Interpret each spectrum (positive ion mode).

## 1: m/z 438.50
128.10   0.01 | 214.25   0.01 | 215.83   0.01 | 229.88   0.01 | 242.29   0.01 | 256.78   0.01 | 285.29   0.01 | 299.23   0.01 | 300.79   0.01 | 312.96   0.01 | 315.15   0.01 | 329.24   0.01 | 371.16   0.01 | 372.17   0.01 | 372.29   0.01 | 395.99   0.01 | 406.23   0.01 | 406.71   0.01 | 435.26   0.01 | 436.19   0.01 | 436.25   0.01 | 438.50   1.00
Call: Ion formula probably C30H64N+. This scan alone may not settle the call. tR 642 s.

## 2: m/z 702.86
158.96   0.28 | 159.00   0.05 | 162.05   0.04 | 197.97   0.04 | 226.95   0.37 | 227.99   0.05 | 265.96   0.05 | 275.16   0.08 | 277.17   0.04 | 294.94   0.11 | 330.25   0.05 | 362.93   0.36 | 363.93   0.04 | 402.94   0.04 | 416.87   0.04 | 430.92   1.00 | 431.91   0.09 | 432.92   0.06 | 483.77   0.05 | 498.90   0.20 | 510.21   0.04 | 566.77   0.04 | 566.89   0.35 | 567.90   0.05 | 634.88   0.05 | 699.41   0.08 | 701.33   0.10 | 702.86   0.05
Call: Reads as salt cluster ion (C10H6O16F6Na9+). Estimated probability 0.91. tR 646 s.

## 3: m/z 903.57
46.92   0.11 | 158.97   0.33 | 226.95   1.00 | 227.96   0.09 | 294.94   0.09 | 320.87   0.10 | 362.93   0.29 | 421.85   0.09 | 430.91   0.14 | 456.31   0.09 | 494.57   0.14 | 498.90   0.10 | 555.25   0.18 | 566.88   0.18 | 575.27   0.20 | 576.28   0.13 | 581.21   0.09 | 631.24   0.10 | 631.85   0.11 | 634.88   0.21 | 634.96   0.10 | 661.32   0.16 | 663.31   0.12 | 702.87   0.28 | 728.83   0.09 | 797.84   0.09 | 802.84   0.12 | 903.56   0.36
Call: Ion formula probably C55H75N4O7+. This scan alone may not settle the call. tR 662 s.

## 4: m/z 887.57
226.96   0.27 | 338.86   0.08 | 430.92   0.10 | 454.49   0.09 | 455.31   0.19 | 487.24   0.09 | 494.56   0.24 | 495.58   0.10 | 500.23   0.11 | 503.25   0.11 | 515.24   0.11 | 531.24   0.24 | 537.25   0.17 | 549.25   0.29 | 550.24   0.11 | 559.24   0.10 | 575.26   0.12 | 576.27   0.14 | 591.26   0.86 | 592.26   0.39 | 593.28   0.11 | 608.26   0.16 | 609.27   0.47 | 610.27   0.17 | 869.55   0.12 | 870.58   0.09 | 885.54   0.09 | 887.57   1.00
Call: Ion formula probably C55H75N4O6+. Estimated probability 0.58. tR 663 s.
Possible structures for C55H74N4O6 [M+H]+ (probability): Bacteriochlorophyll B, CC=C1c2cc3[nH]c4c(c3C)C(=O)C(C(=O)OC)c4c3nc(cc4[nH]c(cc(n2)C1C)c(C(C)=O)c4C)C(C)C3CCC(=O)OCC=C(C)CCCC(C)CCCC(C)CCCC(C)C 0.20 | none of these 0.80

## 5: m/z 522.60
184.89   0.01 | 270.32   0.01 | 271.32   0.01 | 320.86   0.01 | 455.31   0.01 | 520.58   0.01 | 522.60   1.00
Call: Ion formula probably C36H76N+. tR 666 s.

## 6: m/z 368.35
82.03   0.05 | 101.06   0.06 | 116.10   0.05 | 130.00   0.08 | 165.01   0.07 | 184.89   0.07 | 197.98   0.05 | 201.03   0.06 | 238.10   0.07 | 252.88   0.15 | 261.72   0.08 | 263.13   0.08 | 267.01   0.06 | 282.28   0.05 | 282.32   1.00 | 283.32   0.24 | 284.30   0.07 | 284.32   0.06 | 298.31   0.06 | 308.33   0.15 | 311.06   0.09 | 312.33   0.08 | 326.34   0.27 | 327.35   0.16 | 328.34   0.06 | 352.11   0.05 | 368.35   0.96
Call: Ion formula probably C23H46NO2+. Estimated probability 0.84. tR 669 s.

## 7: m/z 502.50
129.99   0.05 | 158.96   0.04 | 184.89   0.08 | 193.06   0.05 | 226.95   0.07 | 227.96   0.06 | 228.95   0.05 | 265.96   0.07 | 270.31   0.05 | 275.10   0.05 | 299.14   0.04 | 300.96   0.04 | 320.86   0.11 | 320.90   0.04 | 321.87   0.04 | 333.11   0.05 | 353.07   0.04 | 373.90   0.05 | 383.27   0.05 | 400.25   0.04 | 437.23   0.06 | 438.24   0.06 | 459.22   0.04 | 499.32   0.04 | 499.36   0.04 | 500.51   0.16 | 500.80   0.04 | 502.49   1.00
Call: Ion formula probably C32H65NNaO+. This ion alone may not settle the call. tR 672 s.

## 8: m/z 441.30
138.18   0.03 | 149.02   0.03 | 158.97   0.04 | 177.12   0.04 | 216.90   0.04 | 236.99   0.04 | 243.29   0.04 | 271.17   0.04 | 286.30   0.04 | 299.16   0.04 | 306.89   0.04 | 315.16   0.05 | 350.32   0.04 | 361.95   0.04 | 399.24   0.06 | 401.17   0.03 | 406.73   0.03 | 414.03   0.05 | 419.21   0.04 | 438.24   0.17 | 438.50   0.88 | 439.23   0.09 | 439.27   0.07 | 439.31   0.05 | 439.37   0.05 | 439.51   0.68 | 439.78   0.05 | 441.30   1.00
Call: Ion formula probably C26H42NaO4+. tR 680 s.

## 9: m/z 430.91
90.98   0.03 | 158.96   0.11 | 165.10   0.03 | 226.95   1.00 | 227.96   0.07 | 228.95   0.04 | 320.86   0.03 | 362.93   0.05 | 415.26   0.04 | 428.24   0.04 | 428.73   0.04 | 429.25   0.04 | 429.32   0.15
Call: Likely inorganic or metal-containing ion. Estimated probability 0.80. tR 682 s.

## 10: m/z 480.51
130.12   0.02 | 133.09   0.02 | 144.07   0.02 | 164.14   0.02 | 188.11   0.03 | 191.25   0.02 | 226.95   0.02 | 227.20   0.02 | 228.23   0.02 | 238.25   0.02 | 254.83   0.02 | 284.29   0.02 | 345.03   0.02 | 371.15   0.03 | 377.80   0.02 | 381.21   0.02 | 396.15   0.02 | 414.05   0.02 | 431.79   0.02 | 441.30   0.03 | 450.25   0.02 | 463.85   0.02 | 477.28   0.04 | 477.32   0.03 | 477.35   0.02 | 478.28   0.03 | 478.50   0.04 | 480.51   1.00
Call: Ion formula probably C32H66NO+. tR 686 s.

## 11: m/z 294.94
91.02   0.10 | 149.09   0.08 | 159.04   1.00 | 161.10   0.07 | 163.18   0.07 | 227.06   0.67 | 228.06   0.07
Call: Likely inorganic or metal-containing ion. This scan alone may not settle the call. Estimated probability 0.75. tR 690 s.

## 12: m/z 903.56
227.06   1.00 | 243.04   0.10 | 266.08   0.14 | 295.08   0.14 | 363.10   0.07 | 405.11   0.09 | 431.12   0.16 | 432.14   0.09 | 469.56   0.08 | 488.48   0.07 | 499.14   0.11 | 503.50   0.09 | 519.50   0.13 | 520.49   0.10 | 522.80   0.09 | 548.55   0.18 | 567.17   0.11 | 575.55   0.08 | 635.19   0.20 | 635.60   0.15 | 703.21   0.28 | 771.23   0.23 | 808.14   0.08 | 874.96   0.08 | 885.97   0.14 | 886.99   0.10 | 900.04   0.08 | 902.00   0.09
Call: Ion C55H75N4O7+, likely [M+H]+ of C55H74N4O7; structure open. This scan alone may not settle the call. Estimated probability 0.73. tR 694 s.

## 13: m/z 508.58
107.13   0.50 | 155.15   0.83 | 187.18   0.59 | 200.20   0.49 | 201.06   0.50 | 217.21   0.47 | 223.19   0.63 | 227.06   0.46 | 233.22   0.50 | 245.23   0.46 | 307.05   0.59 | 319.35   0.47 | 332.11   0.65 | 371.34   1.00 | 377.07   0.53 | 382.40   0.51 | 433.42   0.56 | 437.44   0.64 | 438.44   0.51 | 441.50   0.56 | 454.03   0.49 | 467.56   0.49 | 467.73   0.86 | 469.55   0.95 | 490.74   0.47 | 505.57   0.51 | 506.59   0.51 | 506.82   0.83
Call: Ion formula probably C35H74N+. This scan alone may not settle the call. tR 695 s.

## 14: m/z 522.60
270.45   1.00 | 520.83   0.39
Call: Ion formula probably C36H76N+. This scan alone may not settle the call. tR 697 s.

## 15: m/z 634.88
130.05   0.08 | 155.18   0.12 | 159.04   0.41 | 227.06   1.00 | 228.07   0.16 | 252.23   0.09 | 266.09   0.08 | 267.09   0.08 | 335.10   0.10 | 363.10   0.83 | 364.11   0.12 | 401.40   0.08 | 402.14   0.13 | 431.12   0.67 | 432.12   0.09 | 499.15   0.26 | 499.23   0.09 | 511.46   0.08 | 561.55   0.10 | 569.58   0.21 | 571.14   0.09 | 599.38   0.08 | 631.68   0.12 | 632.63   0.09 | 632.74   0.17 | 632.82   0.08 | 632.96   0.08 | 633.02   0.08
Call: Likely inorganic or metal-containing ion. This scan alone may not settle the call. Estimated probability 0.74. tR 699 s.

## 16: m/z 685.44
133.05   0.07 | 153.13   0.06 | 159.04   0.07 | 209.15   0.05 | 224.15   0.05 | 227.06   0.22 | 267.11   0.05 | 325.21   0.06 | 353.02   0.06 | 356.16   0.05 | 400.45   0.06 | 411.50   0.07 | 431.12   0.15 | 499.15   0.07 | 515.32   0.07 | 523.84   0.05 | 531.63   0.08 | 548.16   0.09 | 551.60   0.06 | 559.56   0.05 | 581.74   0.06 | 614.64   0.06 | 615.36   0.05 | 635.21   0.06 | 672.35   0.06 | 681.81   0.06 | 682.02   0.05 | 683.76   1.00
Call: Ion formula C42H63NaO4P+; adduct and structure open. This ion alone may not settle the call. tR 702 s.

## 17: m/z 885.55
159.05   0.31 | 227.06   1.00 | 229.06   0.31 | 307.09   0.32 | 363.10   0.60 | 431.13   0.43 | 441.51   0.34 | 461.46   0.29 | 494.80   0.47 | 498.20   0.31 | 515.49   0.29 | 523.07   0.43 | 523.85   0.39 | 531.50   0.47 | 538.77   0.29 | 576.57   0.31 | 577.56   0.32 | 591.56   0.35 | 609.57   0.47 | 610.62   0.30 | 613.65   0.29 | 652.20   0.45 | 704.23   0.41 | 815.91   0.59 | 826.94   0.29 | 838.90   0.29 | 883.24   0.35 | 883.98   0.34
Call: Ion formula probably C55H73N4O6+. This ion alone may not settle the call. tR 702 s.

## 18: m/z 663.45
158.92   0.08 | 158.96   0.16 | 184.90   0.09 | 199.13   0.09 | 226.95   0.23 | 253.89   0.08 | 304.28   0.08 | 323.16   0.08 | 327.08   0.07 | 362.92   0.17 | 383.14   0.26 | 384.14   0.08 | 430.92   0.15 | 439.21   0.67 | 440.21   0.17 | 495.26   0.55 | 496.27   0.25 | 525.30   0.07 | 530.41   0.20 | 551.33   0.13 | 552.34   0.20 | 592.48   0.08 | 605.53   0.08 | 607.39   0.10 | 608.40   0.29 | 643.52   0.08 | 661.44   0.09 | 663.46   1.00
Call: Tentatively Tris(2,4-di-tert-butylphenyl)phosphate, CC(C)(C)c1ccc(OP(=O)(Oc2ccc(C(C)(C)C)cc2C(C)(C)C)Oc2ccc(C(C)(C)C)cc2C(C)(C)C)c(C(C)(C)C)c1 or a related isomer (C42H63O4P, [M+H]+). Estimated probability 0.54. tR 704 s.
Possible structures for C42H63O4P [M+H]+ (probability): Tris(2,4-di-tert-butylphenyl)phosphate, CC(C)(C)c1ccc(OP(=O)(Oc2ccc(C(C)(C)C)cc2C(C)(C)C)Oc2ccc(C(C)(C)C)cc2C(C)(C)C)c(C(C)(C)C)c1 0.20 | none of these 0.80

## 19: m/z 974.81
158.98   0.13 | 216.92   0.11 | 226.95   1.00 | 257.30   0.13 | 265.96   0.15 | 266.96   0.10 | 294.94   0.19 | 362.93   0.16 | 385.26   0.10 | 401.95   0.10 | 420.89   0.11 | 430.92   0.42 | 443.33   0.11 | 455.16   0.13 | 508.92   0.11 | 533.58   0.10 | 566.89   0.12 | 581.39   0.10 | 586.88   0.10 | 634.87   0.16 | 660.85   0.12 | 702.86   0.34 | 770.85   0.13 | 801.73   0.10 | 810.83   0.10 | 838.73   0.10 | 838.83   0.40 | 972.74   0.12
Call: Ion formula probably C63H108NO6+. tR 715 s.

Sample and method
Source: Cyanobacteria
Mass spectrometer: maXis
Preparation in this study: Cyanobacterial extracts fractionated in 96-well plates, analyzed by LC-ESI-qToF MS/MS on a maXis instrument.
Method: LC-ESI-qToF MS/MS, maXis
Title: Cyanobacteria
Repository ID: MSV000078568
